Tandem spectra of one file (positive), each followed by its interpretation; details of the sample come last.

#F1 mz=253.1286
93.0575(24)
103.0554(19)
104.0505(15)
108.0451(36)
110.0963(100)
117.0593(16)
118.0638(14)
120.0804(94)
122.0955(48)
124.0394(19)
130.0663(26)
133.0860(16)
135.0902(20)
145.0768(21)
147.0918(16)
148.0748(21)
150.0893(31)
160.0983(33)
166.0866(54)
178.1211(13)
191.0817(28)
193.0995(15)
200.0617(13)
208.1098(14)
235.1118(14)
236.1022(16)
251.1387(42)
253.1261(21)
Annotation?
Tentative formulas, best first: C11H17N4O3+, score 0.82. If right, neutral C11H16N4O3, [M+H]+. If C11H17N4O3+: peaks explained: 236.1022 C11H14N3O3+, 191.0817 C10H11N2O2+, 166.0866 C9H12NO2+, 148.0748 C9H10NO+, 145.0768 C9H9N2+, 124.0394 C6H6NO2+, 122.0955 C8H12N+, 120.0804 C8H10N+, 110.0963 C7H12N+, 108.0451 C6H6NO+, 104.0505 C7H6N+. Mass differences fit NH3 to 236.1022. Retention time: 148 s.

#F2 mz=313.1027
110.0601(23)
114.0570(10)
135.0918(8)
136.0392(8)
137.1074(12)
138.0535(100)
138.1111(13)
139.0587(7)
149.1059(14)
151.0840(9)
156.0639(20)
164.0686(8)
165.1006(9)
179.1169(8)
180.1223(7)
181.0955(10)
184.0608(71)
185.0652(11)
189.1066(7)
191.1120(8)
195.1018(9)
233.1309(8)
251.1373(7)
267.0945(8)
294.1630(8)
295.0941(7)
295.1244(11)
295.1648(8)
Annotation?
Mass differences fit C5H7NO3 to 184.0608. Small ions: 137.1074 C8H13N2+. Retention time: 153 s.

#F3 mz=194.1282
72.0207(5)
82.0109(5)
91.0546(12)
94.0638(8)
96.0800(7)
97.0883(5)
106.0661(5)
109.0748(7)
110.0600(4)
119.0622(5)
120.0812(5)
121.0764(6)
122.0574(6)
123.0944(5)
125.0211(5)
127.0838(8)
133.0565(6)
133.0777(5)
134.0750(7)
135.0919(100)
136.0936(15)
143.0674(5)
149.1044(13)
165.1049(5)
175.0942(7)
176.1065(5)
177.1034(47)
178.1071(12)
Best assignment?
C10H16N3O+; most likely C10H15N3O as [M+H]+. No structure assigned. Retention time: 144 s.
Annotated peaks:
177.1034: C10H13N2O+ loss of NH3
121.0764: C7H9N2+ loss of C3H7NO
120.0812: C8H10N+ loss of C2H6N2O
110.0600: C6H8NO+ loss of C4H8N2
109.0748: C6H9N2+ loss of C4H7NO
106.0661: C7H8N+ loss of C3H8N2O
96.0800: C6H10N+ loss of C4H6N2O
91.0546: C7H7+
Structure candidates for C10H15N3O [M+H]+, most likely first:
Sabcomeline, CON=C(C#N)C1CN2CCC1CC2 0.31
other 0.69

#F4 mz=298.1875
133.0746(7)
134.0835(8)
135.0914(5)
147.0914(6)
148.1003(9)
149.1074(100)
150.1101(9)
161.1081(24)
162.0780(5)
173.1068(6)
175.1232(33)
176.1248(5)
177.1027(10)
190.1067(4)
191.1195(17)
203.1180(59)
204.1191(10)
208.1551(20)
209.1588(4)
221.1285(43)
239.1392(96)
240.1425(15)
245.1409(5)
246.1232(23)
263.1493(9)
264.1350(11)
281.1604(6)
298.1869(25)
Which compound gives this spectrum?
Tentative composition C13H24N5O3+. Retention time: 147 s.
Annotated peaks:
298.1869: precursor
281.1604: C13H21N4O3+ loss of NH3
263.1493: C13H19N4O2+ loss of H2O + NH3
245.1409: C13H17N4O+ loss of 2 H2O + NH3
239.1392: C12H19N2O3+ loss of CH5N3
221.1285: C12H17N2O2+ loss of CH7N3O
208.1551: C10H18N5+ loss of C3H6O3
203.1180: C12H15N2O+ loss of CH9N3O2
177.1027: C10H13N2O+
175.1232: C11H15N2+
173.1068: C11H13N2+
162.0780: C7H8N5+
161.1081: C10H13N2+
149.1074: C9H13N2+

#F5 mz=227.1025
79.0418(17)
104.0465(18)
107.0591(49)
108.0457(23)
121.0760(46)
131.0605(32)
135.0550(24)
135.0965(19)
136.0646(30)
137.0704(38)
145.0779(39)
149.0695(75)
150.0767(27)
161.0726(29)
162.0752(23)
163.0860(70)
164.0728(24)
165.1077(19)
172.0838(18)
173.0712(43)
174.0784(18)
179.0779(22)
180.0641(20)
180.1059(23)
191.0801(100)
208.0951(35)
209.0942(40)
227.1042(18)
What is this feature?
C10H15N2O4+; most likely C10H14N2O4 as [M+H]+. No structure assigned. Retention time: 153 s.
Annotated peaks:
227.1042: precursor
191.0801: C10H11N2O2+ loss of 2 H2O
180.0641: C9H10NO3+ loss of CH5NO
174.0784: C10H10N2O+•
173.0712: C10H9N2O+ loss of 3 H2O
163.0860: C9H11N2O+ loss of CH2O2 + H2O
162.0752: C6H12NO4+ loss of C4H3N
150.0767: C5H12NO4+ loss of C5H3N
137.0704: C7H9N2O+ loss of C3H6O3
135.0550: C7H7N2O+ loss of C3H8O3
131.0605: C8H7N2+ loss of C2H8O4
121.0760: C7H9N2+
107.0591: C6H7N2+
79.0418: C5H5N+•

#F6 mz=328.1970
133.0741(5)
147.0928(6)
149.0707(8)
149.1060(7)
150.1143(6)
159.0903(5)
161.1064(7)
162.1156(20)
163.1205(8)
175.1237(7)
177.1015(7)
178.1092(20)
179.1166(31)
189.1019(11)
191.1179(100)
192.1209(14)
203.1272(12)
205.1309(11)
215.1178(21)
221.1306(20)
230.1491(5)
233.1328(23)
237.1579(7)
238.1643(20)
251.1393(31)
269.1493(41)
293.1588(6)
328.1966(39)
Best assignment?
Not annotated. Retention time: 141 s.

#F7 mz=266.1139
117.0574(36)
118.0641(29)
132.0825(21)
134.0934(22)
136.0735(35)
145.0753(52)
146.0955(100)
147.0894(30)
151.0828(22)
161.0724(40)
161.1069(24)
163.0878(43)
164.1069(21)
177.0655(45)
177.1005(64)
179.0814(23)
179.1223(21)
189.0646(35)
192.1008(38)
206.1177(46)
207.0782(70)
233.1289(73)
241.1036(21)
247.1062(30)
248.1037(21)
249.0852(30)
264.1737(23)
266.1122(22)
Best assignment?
Tentative composition C12H16N3O4+. Retention time: 148 s.

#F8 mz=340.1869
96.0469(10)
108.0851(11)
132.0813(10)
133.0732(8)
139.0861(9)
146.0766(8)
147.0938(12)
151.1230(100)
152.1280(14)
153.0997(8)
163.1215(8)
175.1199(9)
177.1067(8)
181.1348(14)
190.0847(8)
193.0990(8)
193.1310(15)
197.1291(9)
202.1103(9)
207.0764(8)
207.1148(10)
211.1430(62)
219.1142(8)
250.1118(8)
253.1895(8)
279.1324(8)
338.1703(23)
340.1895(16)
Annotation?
Tentative formulas, best first: C16H26N3O5+, score 0.18. Mass differences fit C5H7NO3 to 211.1430. Small ions: 151.1230 C9H15N2+, 132.0813 C9H10N+. Retention time: 140 s.

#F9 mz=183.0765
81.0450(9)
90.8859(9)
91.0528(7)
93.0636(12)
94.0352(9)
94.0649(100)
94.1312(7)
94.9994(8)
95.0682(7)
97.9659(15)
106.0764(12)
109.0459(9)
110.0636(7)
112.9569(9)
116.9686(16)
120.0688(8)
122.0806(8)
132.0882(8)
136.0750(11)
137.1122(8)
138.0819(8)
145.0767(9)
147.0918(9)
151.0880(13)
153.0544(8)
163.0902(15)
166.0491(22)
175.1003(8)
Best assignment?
C8H11N2O3+; most likely C8H10N2O3 as [M+H]+. No structure assigned. Retention time: 145 s.
Annotated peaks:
166.0491: C8H8NO3+ loss of NH3
94.0649: C6H8N+ loss of C2H3NO3
81.0450: C4H5N2+
Structure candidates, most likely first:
5-Pyridoxolactone, Cc1ncc2c(c1O)COC2=O as [M+NH4]+ 0.06
NC(=O)C1=CN(CC(=O)O)C=CC1 as [M+H]+ (in silico) 0.03
Cn1ccc(C(N)=O)c1CC(=O)O as [M+H]+ (in silico) 0.03
other 0.88

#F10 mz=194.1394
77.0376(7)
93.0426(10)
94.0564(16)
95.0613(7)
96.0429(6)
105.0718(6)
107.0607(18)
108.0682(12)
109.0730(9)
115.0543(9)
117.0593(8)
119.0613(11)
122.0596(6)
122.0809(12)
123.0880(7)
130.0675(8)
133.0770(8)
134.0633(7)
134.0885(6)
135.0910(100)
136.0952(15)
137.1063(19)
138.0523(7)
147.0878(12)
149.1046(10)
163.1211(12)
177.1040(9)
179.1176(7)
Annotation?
Tentative composition C9H16N5+. Retention time: 152 s.
Annotated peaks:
137.1063: C8H13N2+ loss of CH3N3
133.0770: C8H9N2+ loss of CH7N3
119.0613: C7H7N2+ loss of C2H9N3
108.0682: C6H8N2+•
107.0607: C6H7N2+ loss of C3H9N3
77.0376: C6H5+

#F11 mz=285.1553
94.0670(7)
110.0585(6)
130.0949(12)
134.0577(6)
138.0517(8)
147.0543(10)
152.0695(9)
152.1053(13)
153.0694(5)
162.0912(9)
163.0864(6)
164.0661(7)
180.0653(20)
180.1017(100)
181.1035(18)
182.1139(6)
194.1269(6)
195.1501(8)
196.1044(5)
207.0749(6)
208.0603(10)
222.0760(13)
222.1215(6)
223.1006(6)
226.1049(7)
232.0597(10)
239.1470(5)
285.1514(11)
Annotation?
Tentative formulas, best first: C12H21N4O4+, score 0.88. If right, neutral C12H20N4O4, [M+H]+. If C12H21N4O4+: fragments: 207.0749 C10H11N2O3+, 195.1501 C11H19N2O+, 182.1139 C5H16N3O4+, 180.1017 C10H14NO2+, 180.0653 C9H10NO3+, 164.0661 C4H10N3O4+, 163.0864 C9H11N2O+, 162.0912 C10H12NO+, 147.0543 C8H7N2O+. Retention time: 154 s.

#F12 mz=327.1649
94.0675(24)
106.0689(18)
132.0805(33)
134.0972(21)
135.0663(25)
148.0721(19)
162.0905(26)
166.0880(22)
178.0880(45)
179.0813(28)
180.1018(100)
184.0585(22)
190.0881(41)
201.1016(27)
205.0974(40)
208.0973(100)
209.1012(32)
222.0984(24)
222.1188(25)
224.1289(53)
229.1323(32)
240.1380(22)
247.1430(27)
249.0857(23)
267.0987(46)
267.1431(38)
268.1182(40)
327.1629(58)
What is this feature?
Mass differences fit C2H4O2 to 267.1431. Small ions: 134.0972 C9H12N+, 132.0805 C9H10N+. Retention time: 149 s.

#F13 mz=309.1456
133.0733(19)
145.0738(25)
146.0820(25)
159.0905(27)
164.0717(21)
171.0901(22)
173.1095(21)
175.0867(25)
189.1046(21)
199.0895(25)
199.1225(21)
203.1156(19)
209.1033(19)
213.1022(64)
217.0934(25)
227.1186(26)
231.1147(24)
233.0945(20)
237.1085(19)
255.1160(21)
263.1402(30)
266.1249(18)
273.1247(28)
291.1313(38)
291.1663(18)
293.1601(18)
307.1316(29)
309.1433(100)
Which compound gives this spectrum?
C15H21N2O5+; most likely C15H20N2O5 as [M+H]+. No structure assigned. Retention time: 151 s.
Annotated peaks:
309.1433: precursor
273.1247: C15H17N2O3+ loss of 2 H2O
266.1249: C13H18N2O4+•
263.1402: C14H19N2O3+ loss of CH2O2
227.1186: C14H15N2O+ loss of CH6O4
213.1022: C13H13N2O+ loss of C2H8O4
209.1033: C11H15NO3+•
199.1225: C13H15N2+
175.0867: C10H11N2O+
164.0717: C9H10NO2+
159.0905: C10H11N2+
146.0820: C6H12NO3+

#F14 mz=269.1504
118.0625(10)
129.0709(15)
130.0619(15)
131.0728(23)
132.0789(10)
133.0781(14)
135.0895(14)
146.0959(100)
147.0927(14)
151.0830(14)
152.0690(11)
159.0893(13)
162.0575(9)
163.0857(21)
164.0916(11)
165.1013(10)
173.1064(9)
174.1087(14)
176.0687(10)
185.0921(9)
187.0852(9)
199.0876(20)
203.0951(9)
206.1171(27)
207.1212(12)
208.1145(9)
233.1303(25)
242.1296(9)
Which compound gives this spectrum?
Tentative composition C13H21N2O4+. Another ion of the same compound would help confirm this. Retention time: 150 s.
Annotated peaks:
206.1171: C12H16NO2+ loss of CH5NO2
199.0876: C12H11N2O+ loss of CH10O3
187.0852: C11H11N2O+ loss of C2H10O3
185.0921: C8H13N2O3+ loss of C5H8O
173.1064: C11H13N2+ loss of C2H8O4
165.1013: C9H13N2O+
163.0857: C9H11N2O+
146.0959: C10H12N+
131.0728: C9H9N+•
129.0709: C10H9+

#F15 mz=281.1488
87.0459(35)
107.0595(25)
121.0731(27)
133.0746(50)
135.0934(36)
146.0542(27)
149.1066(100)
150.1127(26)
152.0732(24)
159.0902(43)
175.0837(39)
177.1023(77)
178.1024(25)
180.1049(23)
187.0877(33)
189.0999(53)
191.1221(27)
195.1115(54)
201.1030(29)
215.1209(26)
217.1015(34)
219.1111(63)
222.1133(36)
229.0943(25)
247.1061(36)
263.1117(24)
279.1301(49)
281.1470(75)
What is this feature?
Tentative composition C14H21N2O4+. A better scan would help confirm this. Retention time: 149 s.
Annotated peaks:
281.1470: precursor
247.1061: C13H15N2O3+ loss of CH6O
222.1133: C12H16NO3+ loss of C2H5NO
219.1111: C12H15N2O2+ loss of C2H6O2
201.1030: C12H13N2O+ loss of C2H8O3
195.1115: C10H15N2O2+ loss of C4H6O2
187.0877: C11H11N2O+ loss of C3H10O3
177.1023: C10H13N2O+
149.1066: C9H13N2+
107.0595: C6H7N2+

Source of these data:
Organism or sample type: Solanum tuberosum
MS platform: maXis Impact
Strain: Mountain Rose
Material: potato tuber
Flesh color: Red
Method: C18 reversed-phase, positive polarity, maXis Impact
Treatment: Chips
Project: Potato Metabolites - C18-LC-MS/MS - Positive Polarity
Tags: Potato metabolites
